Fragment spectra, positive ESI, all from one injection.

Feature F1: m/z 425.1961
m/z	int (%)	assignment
321.147	3
337.144	100	C21H21O4+ loss of C4H8O2
338.148	43
339.152	9
352.167	12	C22H24O4+•
353.170	3
367.118	6	C21H19O6+ loss of C4H10
382.143	7
383.149	45	C22H23O6+ loss of C3H6
384.153	20
425.196	7	precursor
Best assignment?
Best ion formula, uncertain: C25H29O6+. Observed at 316 s.

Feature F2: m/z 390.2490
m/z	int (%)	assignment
55.055	13	C4H7+
57.034	7	C3H5O+
57.070	11	C4H9+
67.055	11	C5H7+
69.070	7	C5H9+
71.050	8	C4H7O+
71.086	12	C5H11+
73.065	10	C4H9O+
74.097	7
95.086	13	C7H11+
97.065	42	C6H9O+
99.044	50	C5H7O2+
101.060	17	C5H9O2+
107.086	9	C8H11+
107.967	9
109.065	16	C7H9O+
109.102	12	C8H13+
109.981	7
111.081	13	C7H11O+
113.060	32	C6H9O2+
121.102	11	C9H13+
123.081	25
125.061	10	C7H9O2+
139.075	9	C8H11O2+
149.024	100	C8H5O3+
169.086	23	C9H13O3+
203.086	7	C16H11+
208.025	7
Identity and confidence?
Best ion formula, uncertain: C19H36NO7+. Observed at 316 s.

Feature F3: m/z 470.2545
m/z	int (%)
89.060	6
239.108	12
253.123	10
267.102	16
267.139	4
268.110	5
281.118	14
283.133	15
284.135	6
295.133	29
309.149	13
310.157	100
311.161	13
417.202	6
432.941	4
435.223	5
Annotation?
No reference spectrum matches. Formula candidates: C27H36NO6+, score 0.84. Under C27H36NO6+: assigned ions: 309.149 C20H21O3+, 295.133 C19H19O3+, 283.133 C18H19O3+, 281.118 C18H17O3+, 267.139 C18H19O2+, 267.102 C17H15O3+, 253.123 C17H17O2+, 239.108 C16H15O2+. Observed at 318 s.

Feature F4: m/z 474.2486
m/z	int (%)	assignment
95.085	4	C7H11+
97.065	4	C6H9O+
99.044	4
123.081	4
169.087	8	C9H13O3+
215.108	16	C14H15O2+
229.123	6	C15H17O2+
239.107	28	C16H15O2+
241.123	7	C16H17O2+
247.097	11	C14H15O4+
257.118	100	C16H17O3+
257.154	24	C17H21O2+
258.120	10
264.933	4
271.171	6	C18H23O2+
281.154	9	C19H21O2+
289.144	15	C17H21O4+
299.164	100	C19H23O3+
300.169	14
309.149	8	C20H21O3+
337.146	8
351.198	6
353.212	11	C23H29O3+
355.155	22	C21H23O5+
357.150	4	C24H21O3+
369.207	18	C23H29O4+
397.203	50	C24H29O5+ loss of C2H7NO2
398.204	8
Identity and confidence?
Best ion formula, uncertain: C26H36NO7+. Observed at 319 s.

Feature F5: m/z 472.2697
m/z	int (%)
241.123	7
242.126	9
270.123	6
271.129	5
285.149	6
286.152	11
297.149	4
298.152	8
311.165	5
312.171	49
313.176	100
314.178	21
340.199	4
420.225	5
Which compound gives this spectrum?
Best ion formula, uncertain: C27H38NO6+. This scan alone may not settle the call. Some main peaks are unassigned, so the spectrum may be mixed. Observed at 321 s.

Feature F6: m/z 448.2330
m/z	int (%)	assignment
71.050	58	C4H7O+
72.053	5
83.050	4	C5H7O+
97.065	6	C6H9O+
192.915	3
266.046	3
273.112	8	C16H17O4+
283.097	5
287.128	6	C17H19O4+
287.164	5	C18H23O3+
297.148	5	C19H21O3+
301.108	12	C17H17O5+
301.145	8	C18H21O4+
302.111	4
302.145	4
315.159	35	C19H23O4+
316.164	13
325.143	22
326.148	7
343.154	100	C20H23O5+
343.189	4
344.158	43
345.161	5
354.436	3
436.092	3
Which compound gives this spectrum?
Best ion formula, uncertain: C24H34NO7+. Observed at 321 s.

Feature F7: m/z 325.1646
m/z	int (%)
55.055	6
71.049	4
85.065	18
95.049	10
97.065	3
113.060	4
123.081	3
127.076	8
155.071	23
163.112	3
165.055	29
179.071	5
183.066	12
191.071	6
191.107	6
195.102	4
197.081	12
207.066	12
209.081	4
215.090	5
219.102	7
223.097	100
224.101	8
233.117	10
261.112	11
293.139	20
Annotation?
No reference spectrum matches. Formula candidates: C17H25O6+, score 0.80. Top candidate: [M+H]+ of C17H24O6. Under C17H25O6+: peaks explained: 293.139 C16H21O5+, 261.112 C15H17O4+, 233.117 C14H17O3+, 223.097 C12H15O4+, 219.102 C13H15O3+, 209.081 C11H13O4+, 207.066 C11H11O4+, 197.081 C10H13O4+, 191.107 C12H15O2+, 191.071 C11H11O3+, 183.066 C9H11O4+, 179.071 C10H11O3+, 165.055 C9H9O3+, 155.071 C8H11O3+, 127.076 C7H11O2+, 113.060 C6H9O2+, 95.049 C6H7O+, 85.065 C5H9O+, 71.049 C4H7O+, 55.055 C4H7+. Losses from the precursor: CH4O to 293.139. Observed at 322 s.

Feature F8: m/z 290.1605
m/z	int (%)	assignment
59.050	5	C3H7O+
95.085	7	C7H11+
97.065	24	C6H9O+
99.044	8	C5H7O2+
99.080	7	C6H11O+
101.060	21	C5H9O2+
109.065	12	C7H9O+
111.044	11	C6H7O2+
115.075	6	C6H11O2+
121.101	8	C9H13+
123.081	13
127.076	40	C7H11O2+
139.112	16	C9H15O+
157.123	7	C9H17O2+
165.092	7	C10H13O2+
166.099	6
167.107	17	C10H15O2+
169.086	100	C9H13O3+
170.089	5
185.118	7	C10H17O3+
191.107	9	C12H15O2+ loss of CH9NO4
205.085	21
206.090	11
219.102	15	C13H15O3+ loss of H9NO3
220.106	6
227.128	23	C12H19O4+ loss of CH5NO2
255.123	6	C13H19O5+ loss of H2O + NH3
261.150	7
What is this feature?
Likely formula C13H20O6 ([M+NH4]+, ion C13H24NO6+). Observed at 323 s.
Structure candidates for C13H20O6 [M+NH4]+, most likely first: 6,8-dioxotridecanedioic acid, O=C(O)CCCCC(=O)CC(=O)CCCCC(=O)O: 5%; CCC1CC(=O)OC(C)CC(=O)OC(C)CC(=O)O1: 3%; CC(C)(CC(=O)CC(=O)CC(C)(C)C(=O)O)C(=O)O (in silico): 3%; none of these: 89%

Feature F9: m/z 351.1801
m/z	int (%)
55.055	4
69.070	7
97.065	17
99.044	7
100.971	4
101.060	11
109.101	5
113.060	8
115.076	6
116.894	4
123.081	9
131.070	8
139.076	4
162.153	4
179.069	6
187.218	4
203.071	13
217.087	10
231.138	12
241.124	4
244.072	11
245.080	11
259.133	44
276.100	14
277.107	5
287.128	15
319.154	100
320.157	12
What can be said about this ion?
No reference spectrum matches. Formula candidates: C19H27O6+, score 0.52. Top candidate: [M+H]+ of C19H26O6. Under C19H27O6+: fragments: 319.154 C18H23O5+, 287.128 C17H19O4+, 277.107 C15H17O5+, 259.133 C16H19O3+, 231.138 C15H19O2+, 217.087 C13H13O3+, 203.071 C12H11O3+, 139.076 C8H11O2+, 131.070 C6H11O3+, 115.076 C6H11O2+, 113.060 C6H9O2+, 109.101 C8H13+, 101.060 C5H9O2+, 99.044 C5H7O2+, 97.065 C6H9O+, 69.070 C5H9+, 55.055 C4H7+. Losses from the precursor: CH4O to 319.154. Observed at 324 s.

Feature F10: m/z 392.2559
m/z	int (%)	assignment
57.070	90	C4H9+
59.050	4
71.086	10	C5H11+
80.878	3
95.086	6	C7H11+
97.065	21	C6H9O+
99.044	10	C5H7O2+
101.060	5	C5H9O2+
109.065	6	C7H9O+
113.060	6	C6H9O2+
115.076	5	C6H11O2+
123.081	10
139.131	4
146.076	4
149.024	52	C8H5O3+
150.027	6
173.907	3
207.114	25	C11H15N2O2+
215.103	4
224.140	15	C11H18N3O2+
233.119	4	C14H17O3+
308.198	100	C16H26N3O3+ loss of C5H8O
309.201	10
324.370	4
364.202	4
374.245	33	C21H32N3O3+ loss of H2O
375.248	9
Identity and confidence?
Likely formula C21H33N3O4 ([M+H]+, ion C21H34N3O4+). Observed at 325 s.
Structure candidates for C21H33N3O4 [M+H]+, most likely first: CC(C)(C)C(=O)Nc1cc(NC(=O)C(C)(C)C)c(O)c(NC(=O)C(C)(C)C)c1 (in silico): 15%; none of these: 85%

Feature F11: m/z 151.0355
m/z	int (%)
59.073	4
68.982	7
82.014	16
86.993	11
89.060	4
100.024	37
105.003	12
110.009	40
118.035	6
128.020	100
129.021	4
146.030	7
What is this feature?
Probably not a sample metabolite as such: magnesium adduct ion, MgC5H7N2O2+. Observed at 326 s.

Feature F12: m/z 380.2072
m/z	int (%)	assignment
69.034	5	C4H5O+
71.050	25	C4H7O+
99.044	9	C5H7O2+
101.060	4
127.039	74	C6H7O3+
128.043	9
147.081	3
155.070	6	C8H11O3+
191.071	16	C11H11O3+
193.087	14	C11H13O3+
219.065	16	C12H11O4+
219.101	3
233.117	100	C14H17O3+
234.121	25
251.092	24	C13H15O5+
252.095	6
261.113	33	C15H17O4+
261.149	5	C16H21O3+
262.116	11
265.144	6	C15H21O4+
289.144	4
293.139	16	C16H21O5+ loss of C4H9NO
294.143	7
Annotation?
Likely formula C20H26O6 ([M+NH4]+, ion C20H30NO6+). Observed at 326 s.

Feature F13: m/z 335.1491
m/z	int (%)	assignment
55.055	4	C4H7+
69.070	5	C5H9+
71.050	20	C4H7O+
95.086	6	C7H11+
97.065	24	C6H9O+
99.044	10	C5H7O2+
101.060	13	C5H9O2+
107.967	5
109.065	10	C7H9O+
111.044	6	C6H7O2+
111.081	5	C7H11O+
113.060	14	C6H9O2+
115.076	21	C6H11O2+
123.081	12
125.060	11	C7H9O2+
141.091	4	C8H13O2+
155.071	5	C8H11O3+
164.921	10
169.087	7	C9H13O3+
205.086	12	C12H13O3+
223.060	5	C11H11O5+
223.097	12	C12H15O4+
233.081	61	C13H13O4+
234.087	5
247.132	6
265.107	100	C14H17O5+ loss of C4H6O
266.111	6
317.177	5
Best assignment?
Best ion formula, uncertain: C18H23O6+. Observed at 327 s.

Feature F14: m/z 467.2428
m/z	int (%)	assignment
137.061	3
205.086	10	C12H13O3+
231.138	8	C15H19O2+
259.134	12	C16H19O3+
341.141	11
355.191	4	C22H27O4+
383.186	100	C23H27O5+ loss of C5H8O
384.190	11
425.233	26	C26H33O5+ loss of C2H2O
426.233	3
Identity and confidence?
Best ion formula, uncertain: C28H35O6+. Observed at 328 s.

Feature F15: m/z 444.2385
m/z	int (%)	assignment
67.055	5	C5H7+
95.049	14	C6H7O+
109.065	9	C7H9O+
121.065	5	C8H9O+
125.060	5	C7H9O2+
137.060	21	C8H9O2+
139.076	6	C8H11O2+
165.055	6	C9H9O3+
166.100	9
173.096	5	C12H13O+
175.076	6	C11H11O2+
177.055	5	C10H9O3+
187.113	13	C13H15O+
189.128	5	C13H17O+
191.071	7	C11H11O3+
191.107	5	C12H15O2+
205.123	7	C13H17O2+
215.107	27	C14H15O2+
217.123	3
219.067	5
219.102	13	C13H15O3+
233.118	38	C14H17O3+
243.102	13	C15H15O3+
261.113	100	C15H17O4+
262.116	10
Annotation?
Likely formula C25H30O6 ([M+NH4]+, ion C25H34NO6+). Observed at 328 s.

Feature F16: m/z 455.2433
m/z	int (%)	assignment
97.065	6	C6H9O+
125.060	5	C7H9O2+
135.081	5	C9H11O+
213.091	8	C14H13O2+
241.123	21	C16H17O2+
242.125	5
255.102	6	C16H15O3+
268.146	7
269.118	14	C17H17O3+
270.125	19
285.149	9	C18H21O3+
286.152	4
288.135	4
297.149	29	C19H21O3+
298.152	8
311.165	13	C20H23O3+
312.172	100	C20H24O3+•
313.176	34
339.195	5	C22H27O3+
367.191	26	C23H27O4+ loss of C4H8O2
368.194	8
395.222	8	C25H31O4+ loss of C2H4O2
412.189	14	C24H28O6+•
413.195	6
419.223	9	C27H31O4+ loss of 2 H2O
420.226	5
437.233	13	C27H33O5+ loss of H2O
438.235	7
Annotation?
Likely formula C27H34O6 ([M+H]+, ion C27H35O6+). Observed at 330 s.

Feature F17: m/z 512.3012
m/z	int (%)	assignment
89.060	15
133.086	6
172.991	6
217.086	8	C13H13O3+
220.146	9
259.133	18	C16H19O3+
290.174	6
383.185	100	C23H27O5+
384.188	10
425.233	58	C26H33O5+ loss of C4H9NO
Best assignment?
Best ion formula, uncertain: C30H42NO6+. This ion alone may not settle the call. Observed at 331 s.

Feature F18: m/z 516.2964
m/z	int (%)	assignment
65.032	3
77.952	3
97.065	4	C6H9O+
101.059	5	C5H9O2+
123.080	3
125.060	4	C7H9O2+
137.059	5
161.096	4	C11H13O+
165.091	7	C10H13O2+
193.086	4	C11H13O3+
198.908	3
245.118	4
247.098	4
247.133	5	C15H19O3+
259.132	8
287.128	12	C17H19O4+
289.144	12	C17H21O4+
290.150	3
305.139	4
323.165	9	C21H23O3+
369.170	8	C22H25O5+
395.182	4
411.180	30
412.186	4
423.218	12	C26H31O5+ loss of C3H11NO2
437.232	7	C27H33O5+ loss of C2H9NO2
438.240	100	C27H34O5+•
439.246	17
What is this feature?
Best ion formula, uncertain: C29H42NO7+. Observed at 333 s.

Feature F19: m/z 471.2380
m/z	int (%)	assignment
74.088	6
107.981	6
125.060	37	C7H9O2+
137.008	6	C3H5O6+
156.859	7
179.071	11	C10H11O3+
241.124	8	C16H17O2+
269.119	7
270.124	18
273.112	20
285.150	18	C18H21O3+
289.144	9	C17H21O4+
297.148	11	C19H21O3+
312.172	89	C20H24O3+•
313.176	7
323.165	34	C21H23O3+
324.169	8
330.183	18	C20H26O4+•
339.194	7
353.175	9	C22H25O4+
369.169	28	C22H25O5+
395.187	23	C24H27O5+ loss of C3H8O2
411.178	40
412.185	20
423.217	62	C26H31O5+ loss of CH4O2
424.220	29
438.241	100
439.245	65
Which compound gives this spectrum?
Best ion formula, uncertain: C27H35O7+. This ion alone may not settle the call. Observed at 334 s.

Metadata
Species: Homo sapiens
MS platform: Q Exactive
Run details: treatment: peroxymonosulfate bleaching; material: tooth crown (enamel and dentin); method: C18 LC-MS/MS positive mode DDA, Q Exactive
Project: phase 3 300 human teeth samples
Repository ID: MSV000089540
